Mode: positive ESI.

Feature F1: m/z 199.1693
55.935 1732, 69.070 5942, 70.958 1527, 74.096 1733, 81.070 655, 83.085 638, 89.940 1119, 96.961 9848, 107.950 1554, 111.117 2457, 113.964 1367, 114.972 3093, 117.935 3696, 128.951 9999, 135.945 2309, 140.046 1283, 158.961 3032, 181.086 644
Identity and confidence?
Likely formula C12H22O2 ([M+H]+, ion C12H23O2+). Much of the strong signal is not assigned to this ion. It comes off at 4.0 min.

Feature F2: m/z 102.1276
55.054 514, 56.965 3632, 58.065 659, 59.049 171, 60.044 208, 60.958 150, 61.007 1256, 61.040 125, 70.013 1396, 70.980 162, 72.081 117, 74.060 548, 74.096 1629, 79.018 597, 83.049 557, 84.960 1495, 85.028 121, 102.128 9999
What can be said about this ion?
Ion formula C6H16N+; adduct and structure open. It comes off at 3.9 min.

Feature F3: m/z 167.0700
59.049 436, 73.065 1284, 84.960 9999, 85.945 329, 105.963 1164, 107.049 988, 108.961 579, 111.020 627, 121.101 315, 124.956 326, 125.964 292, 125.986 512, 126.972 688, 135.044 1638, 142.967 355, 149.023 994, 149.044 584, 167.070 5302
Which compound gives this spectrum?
Likely formula C9H10O3 ([M+H]+, ion C9H11O3+). Much of the strong signal is not assigned to this ion. It comes off at 4.0 min.

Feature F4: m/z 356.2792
118.077 2104, 159.080 326, 161.096 9999 C11H13O+, 162.100 385, 175.112 239, 176.119 3464, 177.091 4719 C11H13O2+, 193.122 264, 249.184 8559, 250.189 1120, 326.032 240
What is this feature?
Tentatively 1,4-bis(2-tert-butylperoxypropan-2-yl)benzene, CC(C)(C)OOC(C)(C)c1ccc(C(C)(C)OOC(C)(C)C)cc1 (C20H34O4, [M+NH4]+). Estimated probability 0.57. It comes off at 4.0 min.
Ranked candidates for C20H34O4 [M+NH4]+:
1,4-bis(2-tert-butylperoxypropan-2-yl)benzene, CC(C)(C)OOC(C)(C)c1ccc(C(C)(C)OOC(C)(C)C)cc1 (0.57)
other (0.43)

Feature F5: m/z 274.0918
107.049 2566 C7H7O+, 119.049 2893 C8H7O+, 123.044 1056 C7H7O2+, 143.951 249, 147.044 9999 C9H7O2+, 175.039 825 C10H7O3+ (loss of CH9NO4), 177.054 1155 C10H9O3+ (loss of CH7NO4), 193.049 1738 C10H9O4+ (loss of CH7NO3), 194.940 471, 206.120 220, 221.044 876 C11H9O5+ (loss of 2 H2O + NH3)
What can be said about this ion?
[M+NH4]+ of C11H12O7; a weak lead is Piscidic Acid, O=C(O)C(O)C(O)(Cc1ccc(O)cc1)C(=O)O or something close to it. Estimated probability 0.65. It comes off at 3.9 min.
Ranked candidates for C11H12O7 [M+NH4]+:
Piscidic Acid, O=C(O)C(O)C(O)(Cc1ccc(O)cc1)C(=O)O (0.50)
O=C(O)Cc1ccc(O)c(C(O)C(O)C(=O)O)c1 (0.05)
other (0.45)

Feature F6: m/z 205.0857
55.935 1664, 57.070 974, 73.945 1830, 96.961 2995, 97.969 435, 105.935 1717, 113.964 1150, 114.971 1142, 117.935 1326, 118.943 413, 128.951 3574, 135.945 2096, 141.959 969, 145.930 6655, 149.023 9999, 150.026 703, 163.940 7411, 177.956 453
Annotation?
Tentatively Monobutyl phthalate, CCCCOC(=O)c1ccccc1C(=O)O (C12H14O4, [M+H-H2O]+). Much of the strong signal is not assigned to this ion. It comes off at 4.1 min.

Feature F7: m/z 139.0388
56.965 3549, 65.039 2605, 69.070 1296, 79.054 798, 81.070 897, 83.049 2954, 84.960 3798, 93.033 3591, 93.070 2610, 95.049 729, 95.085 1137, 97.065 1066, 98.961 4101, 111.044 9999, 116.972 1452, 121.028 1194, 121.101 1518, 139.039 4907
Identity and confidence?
Tentatively 3,4-Dihydroxybenzaldehyde, O=Cc1ccc(O)c(O)c1 (C7H6O3, [M+H]+). It comes off at 4.0 min.

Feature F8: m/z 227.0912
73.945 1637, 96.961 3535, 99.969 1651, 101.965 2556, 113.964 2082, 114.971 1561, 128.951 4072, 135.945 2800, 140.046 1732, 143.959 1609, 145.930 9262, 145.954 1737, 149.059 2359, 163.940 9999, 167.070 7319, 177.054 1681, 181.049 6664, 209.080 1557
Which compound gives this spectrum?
Likely formula C11H14O5 ([M+H]+, ion C11H15O5+). Much of the strong signal is not assigned to this ion. It comes off at 4.1 min.

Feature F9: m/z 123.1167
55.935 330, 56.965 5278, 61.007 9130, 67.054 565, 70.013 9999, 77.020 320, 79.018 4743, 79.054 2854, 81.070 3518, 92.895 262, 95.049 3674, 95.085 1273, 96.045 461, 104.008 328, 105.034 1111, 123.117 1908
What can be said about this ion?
Best ion formula, uncertain: C9H15+. The call may need more than this one scan. It comes off at 3.9 min.

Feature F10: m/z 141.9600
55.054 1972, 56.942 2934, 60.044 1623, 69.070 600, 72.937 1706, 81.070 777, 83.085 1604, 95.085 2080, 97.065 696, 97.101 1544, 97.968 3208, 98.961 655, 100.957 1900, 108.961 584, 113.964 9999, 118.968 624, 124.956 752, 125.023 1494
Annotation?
Probably not a sample metabolite as such: iron adduct ion, FeC3H4NO2+. A better scan would help confirm this. Estimated probability 0.91. It comes off at 3.9 min.

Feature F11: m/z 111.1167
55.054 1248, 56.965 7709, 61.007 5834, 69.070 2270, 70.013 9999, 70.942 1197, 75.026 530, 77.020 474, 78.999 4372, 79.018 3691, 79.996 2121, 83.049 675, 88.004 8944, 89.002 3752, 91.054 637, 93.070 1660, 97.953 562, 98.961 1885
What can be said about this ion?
Best ion formula, uncertain: C8H15+. May be an in-source fragment. Much of the strong signal is not assigned to this ion. It comes off at 4.0 min.

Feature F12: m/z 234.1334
72.937 296, 75.026 227, 83.049 588 C5H7O+, 99.960 550, 100.112 572, 101.060 704 C5H9O2+, 111.044 1930 C6H7O2+, 113.964 700, 144.995 571, 155.070 3894 C8H11O3+ (loss of C2H9NO2), 163.005 708, 173.081 5737 C8H13O4+ (loss of C2H7NO), 189.020 2168, 192.961 209, 199.096 1010 C10H15O4+ (loss of H2O + NH3), 207.031 829, 217.107 9999 C10H17O5+ (loss of NH3), 218.111 726
Annotation?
[M+NH4]+ of C10H16O5, probably Lactone G (AA-DEG), O=C1CCCCC(=O)OCCOCCO1. Estimated probability 0.82. It comes off at 4.0 min.
Ranked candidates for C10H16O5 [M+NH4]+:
Lactone G (AA-DEG), O=C1CCCCC(=O)OCCOCCO1 (0.82)
other (0.18)

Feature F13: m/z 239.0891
59.049 3801 C3H7O+, 72.993 306, 89.059 415 C4H9O2+, 91.054 718 C7H7+, 105.033 9999 C7H5O+, 149.060 786 C9H9O2+ (loss of CH7NaO3), 162.969 456, 163.075 8534 C10H11O2+ (loss of H5NaO3), 177.054 867, 221.046 387, 221.083 490, 239.089 2683 C10H16NaO5+ (precursor)
What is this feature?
Tentatively Lactone G (AA-DEG), O=C1CCCCC(=O)OCCOCCO1 (C10H16O5, [M+Na]+). Another ion of the same compound would help confirm this. Estimated probability 0.62. It comes off at 3.9 min.

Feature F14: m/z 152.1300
59.049 1479 C3H7O+ (loss of C3H11NO2), 65.039 557 C5H5+ (loss of CH13NO3), 73.065 9999 C4H9O+ (loss of C2H9NO2), 74.068 365, 78.997 544, 89.060 5820 C4H9O2+ (loss of C2H9NO), 93.034 876, 93.070 861, 95.049 426, 97.065 411, 107.085 832, 109.065 386, 109.101 377, 111.044 759, 111.968 630, 117.091 1969 C6H13O2+ (loss of H2O + NH3), 125.060 1738, 135.101 4047 C6H15O3+ (loss of NH3)
Identity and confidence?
Tentatively 2-(2-Ethoxyethoxy)ethanol, CCOCCOCCO (C6H14O3, [M+NH4]+). Likely class: Organooxygen compounds. Estimated probability 0.50. It comes off at 4.0 min.
Ranked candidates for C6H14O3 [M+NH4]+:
2-(2-Ethoxyethoxy)ethanol, CCOCCOCCO (0.50)
other (0.50)

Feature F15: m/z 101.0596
53.039 462 C4H5+ (loss of CH4O2), 55.018 1802 C3H3O+ (loss of C2H6O), 55.055 7367 C4H7+ (loss of CH2O2), 56.965 9999, 58.065 640, 59.049 2384 C3H7O+ (loss of C2H2O), 60.045 570, 60.958 649, 61.007 3820, 70.013 3564, 73.028 2666 C3H5O2+ (loss of C2H4), 74.060 743, 74.096 1584, 79.018 741, 83.049 8568 C5H7O+ (loss of H2O), 83.085 2318, 85.028 474 C4H5O2+ (loss of CH4), 101.060 3676 C5H9O2+ (precursor)
What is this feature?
Likely formula C5H8O2 ([M+H]+, ion C5H9O2+). Estimated probability 0.95. It comes off at 3.9 min.
Ranked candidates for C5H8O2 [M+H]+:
Acetylacetone, CC(=O)CC(C)=O (0.18)
3,3-Dimethylacrylic acid, CC(C)=CC(=O)O (0.06)
Glutaraldehyde, O=CCCCC=O (0.05)
Gamma-Valerolactone, CC1CCC(=O)O1 (0.05)
4-Oxopentanal, CC(=O)CCC=O (0.04)
other (0.62)

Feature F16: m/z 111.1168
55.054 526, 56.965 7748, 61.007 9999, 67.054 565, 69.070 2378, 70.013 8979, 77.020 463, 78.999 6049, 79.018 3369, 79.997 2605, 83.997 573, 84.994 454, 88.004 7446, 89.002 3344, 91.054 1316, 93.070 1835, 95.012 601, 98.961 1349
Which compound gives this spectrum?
Best ion formula, uncertain: C8H15+. May be an in-source fragment. Much of the strong signal is not assigned to this ion. It comes off at 3.8 min.

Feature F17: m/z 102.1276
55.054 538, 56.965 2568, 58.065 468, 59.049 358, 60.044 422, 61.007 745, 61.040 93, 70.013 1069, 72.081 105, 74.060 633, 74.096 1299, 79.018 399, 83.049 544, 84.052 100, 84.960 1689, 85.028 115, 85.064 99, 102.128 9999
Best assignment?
Ion formula C6H16N+; adduct and structure open. It comes off at 4.1 min.

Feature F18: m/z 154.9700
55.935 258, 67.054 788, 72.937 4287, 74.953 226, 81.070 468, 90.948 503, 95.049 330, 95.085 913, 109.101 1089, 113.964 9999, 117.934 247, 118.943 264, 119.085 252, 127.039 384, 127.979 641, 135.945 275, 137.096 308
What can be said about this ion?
Reads as inorganic or metal-containing ion. Estimated probability 0.80. It comes off at 3.9 min.

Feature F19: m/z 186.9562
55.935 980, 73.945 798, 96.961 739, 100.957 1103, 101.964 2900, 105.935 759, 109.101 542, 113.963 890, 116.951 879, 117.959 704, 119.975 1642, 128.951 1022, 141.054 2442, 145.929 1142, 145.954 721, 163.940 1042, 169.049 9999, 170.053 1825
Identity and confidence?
Reads as inorganic or metal-containing ion. Estimated probability 0.80. It comes off at 3.9 min.

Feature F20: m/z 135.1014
59.049 398, 73.065 9999 C4H9O+ (*CCOCC), 74.068 288, 89.060 2087 C4H9O2+ (loss of C2H6O), 118.032 279
Annotation?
[M+H]+ of C6H14O3, probably 2-(2-Ethoxyethoxy)ethanol, CCOCCOCCO. Likely class: Organooxygen compounds. Estimated probability 0.80. It comes off at 3.9 min.
Ranked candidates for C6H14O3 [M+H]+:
2-(2-Ethoxyethoxy)ethanol, CCOCCOCCO (0.80)
other (0.20)

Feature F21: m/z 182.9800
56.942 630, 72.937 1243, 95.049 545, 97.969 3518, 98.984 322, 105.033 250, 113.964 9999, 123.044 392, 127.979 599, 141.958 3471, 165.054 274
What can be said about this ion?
Reads as inorganic or metal-containing ion. Estimated probability 0.80. It comes off at 4.0 min.

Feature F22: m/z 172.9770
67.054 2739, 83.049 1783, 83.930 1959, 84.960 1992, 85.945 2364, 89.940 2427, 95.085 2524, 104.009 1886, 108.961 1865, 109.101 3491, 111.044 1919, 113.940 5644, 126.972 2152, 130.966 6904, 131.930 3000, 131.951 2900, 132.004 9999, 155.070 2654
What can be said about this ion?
Probably not a sample metabolite as such: iron adduct ion, FeC4H7NO3+. Estimated probability 0.96. It comes off at 3.8 min.

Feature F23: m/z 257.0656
88.076 9965, 89.078 371, 97.050 333, 105.034 401 C7H5O+, 107.049 3198 C7H7O+, 109.081 412, 119.049 3759 C8H7O+, 119.114 391, 123.044 1562 C7H7O2+, 147.044 9999 C9H7O2+, 163.076 1523, 175.040 706 C10H7O3+ (loss of CH6O4), 177.905 406, 242.095 460
What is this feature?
Tentatively Piscidic Acid, O=C(O)C(O)C(O)(Cc1ccc(O)cc1)C(=O)O (C11H12O7, [M+H]+). A better scan would help confirm this. Estimated probability 0.65. It comes off at 3.8 min.
Ranked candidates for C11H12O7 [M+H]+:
Piscidic Acid, O=C(O)C(O)C(O)(Cc1ccc(O)cc1)C(=O)O (0.65)
other (0.35)

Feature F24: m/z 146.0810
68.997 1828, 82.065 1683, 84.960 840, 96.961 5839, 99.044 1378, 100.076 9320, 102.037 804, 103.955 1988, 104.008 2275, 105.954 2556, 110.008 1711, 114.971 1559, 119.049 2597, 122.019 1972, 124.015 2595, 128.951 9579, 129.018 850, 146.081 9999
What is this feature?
Likely formula C6H11NO3 ([M+H]+, ion C6H12NO3+). Much of the strong signal is not assigned to this ion. It comes off at 4.0 min.

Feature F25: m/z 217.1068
55.054 610 C4H7+, 69.070 1533 C5H9+, 83.049 2419 C5H7O+, 83.085 353, 89.059 371, 96.961 509, 101.059 1027 C5H9O2+, 111.044 4963 C6H7O2+, 111.117 692 C8H15+, 128.950 421, 129.069 396, 155.070 9999 C8H11O3+ (loss of C2H6O2), 156.073 457, 173.081 7987 C8H13O4+ (loss of C2H4O), 174.084 422, 176.984 507, 199.097 644 C10H15O4+ (loss of H2O), 217.106 5537 C10H17O5+ (precursor)
Best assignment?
Tentatively Lactone G (AA-DEG), O=C1CCCCC(=O)OCCOCCO1 (C10H16O5, [M+H]+). Estimated probability 0.66. It comes off at 4.0 min.
Ranked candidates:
Lactone G (AA-DEG), O=C1CCCCC(=O)OCCOCCO1 as [M+H]+ (0.66)
bis(2-hydroxyethyl) hexanedioate, O=C(CCCCC(=O)OCCO)OCCO as [M+H-H2O]+ (0.07)
6-[2-(2-hydroxyethoxy)ethoxy]-6-oxohexanoic acid, O=C(O)CCCCC(=O)OCCOCCO as [M+H-H2O]+ (0.06)
other (0.21)

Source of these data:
Organisms in the study include: Bacteria, Fungi
Instrument: Q Exactive Plus
Method: reverse phase LC-MS/MS, Q Exactive Plus
Material: wood shavings extract
Extract: 50% methanol soak
Study: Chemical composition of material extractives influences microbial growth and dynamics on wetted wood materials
Keywords: metabolomics, built environment, wood
